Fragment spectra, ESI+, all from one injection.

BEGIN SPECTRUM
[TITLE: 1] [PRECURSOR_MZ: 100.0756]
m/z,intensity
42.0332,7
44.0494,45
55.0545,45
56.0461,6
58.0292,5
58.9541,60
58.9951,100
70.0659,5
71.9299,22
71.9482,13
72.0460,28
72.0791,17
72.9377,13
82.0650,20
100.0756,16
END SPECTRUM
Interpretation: Ion C5H10NO+, likely [M+H]+ of C5H9NO; structure open. Some main peaks are unassigned, so the spectrum may be mixed. Retention time: 1.0 min.

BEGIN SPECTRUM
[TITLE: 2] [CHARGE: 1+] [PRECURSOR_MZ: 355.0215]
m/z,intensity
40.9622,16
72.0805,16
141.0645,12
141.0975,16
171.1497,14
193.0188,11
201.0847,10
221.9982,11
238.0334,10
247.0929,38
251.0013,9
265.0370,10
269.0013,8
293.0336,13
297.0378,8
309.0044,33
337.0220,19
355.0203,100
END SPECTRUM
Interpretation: Small ions: 72.0805 C4H10N+. No formula scored well. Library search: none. Retention time: 1.0 min.

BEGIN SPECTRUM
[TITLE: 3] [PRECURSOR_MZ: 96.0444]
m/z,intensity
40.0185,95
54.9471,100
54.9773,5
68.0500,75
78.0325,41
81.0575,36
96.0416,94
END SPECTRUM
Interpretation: Neutral losses: CO to 68.0500. Small ions: 68.0500 C4H6N+, 40.0185 C2H2N+. No formula scored well. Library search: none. Retention time: 1.2 min.

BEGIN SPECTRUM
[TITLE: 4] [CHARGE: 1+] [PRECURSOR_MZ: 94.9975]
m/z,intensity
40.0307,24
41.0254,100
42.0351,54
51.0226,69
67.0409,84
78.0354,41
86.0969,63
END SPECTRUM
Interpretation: No formula scored well. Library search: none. Retention time: 1.2 min.

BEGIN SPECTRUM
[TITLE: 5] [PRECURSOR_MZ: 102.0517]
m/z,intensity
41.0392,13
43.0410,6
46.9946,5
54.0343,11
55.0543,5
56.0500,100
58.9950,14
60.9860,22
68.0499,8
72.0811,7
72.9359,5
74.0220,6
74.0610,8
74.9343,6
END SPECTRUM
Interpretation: Small ions: 41.0392 C3H5+. No formula scored well. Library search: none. Retention time: 1.3 min.

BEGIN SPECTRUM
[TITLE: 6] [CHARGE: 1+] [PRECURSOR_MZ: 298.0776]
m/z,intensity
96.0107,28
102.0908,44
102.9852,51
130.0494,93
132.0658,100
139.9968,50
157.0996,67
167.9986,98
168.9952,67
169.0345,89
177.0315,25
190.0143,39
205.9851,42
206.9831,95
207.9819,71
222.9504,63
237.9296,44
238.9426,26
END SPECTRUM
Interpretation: Neutral losses: C5H7NO3 to 169.0345. Small ions: 132.0658 C5H10NO3+, 130.0494 C5H8NO3+. No formula scored well. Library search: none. Retention time: 1.4 min.

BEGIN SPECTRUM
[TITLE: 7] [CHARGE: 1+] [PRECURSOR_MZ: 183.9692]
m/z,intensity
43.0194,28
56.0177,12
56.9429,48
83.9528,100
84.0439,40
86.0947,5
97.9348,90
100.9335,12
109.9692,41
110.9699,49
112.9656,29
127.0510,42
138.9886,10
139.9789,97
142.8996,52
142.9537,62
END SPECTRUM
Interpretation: Neutral losses: CO2 to 139.9789, C2H2O3 to 109.9692. No formula scored well. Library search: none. Retention time: 1.6 min.

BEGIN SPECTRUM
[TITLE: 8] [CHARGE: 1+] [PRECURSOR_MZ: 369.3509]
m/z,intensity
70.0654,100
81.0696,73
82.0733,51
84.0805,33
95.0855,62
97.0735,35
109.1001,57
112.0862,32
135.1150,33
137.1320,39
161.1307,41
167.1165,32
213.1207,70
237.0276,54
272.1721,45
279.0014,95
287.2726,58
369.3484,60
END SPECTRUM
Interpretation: Small ions: 137.1320 C10H17+, 95.0855 C7H11+, 84.0805 C5H10N+, 81.0696 C6H9+, 70.0654 C4H8N+. No formula scored well. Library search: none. Retention time: 1.6 min.

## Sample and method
Species: Homo sapiens
Acquired on: 6545 Q-TOF LC/MS
Dose: 5 uL injection
Method: reversed-phase LC
Project: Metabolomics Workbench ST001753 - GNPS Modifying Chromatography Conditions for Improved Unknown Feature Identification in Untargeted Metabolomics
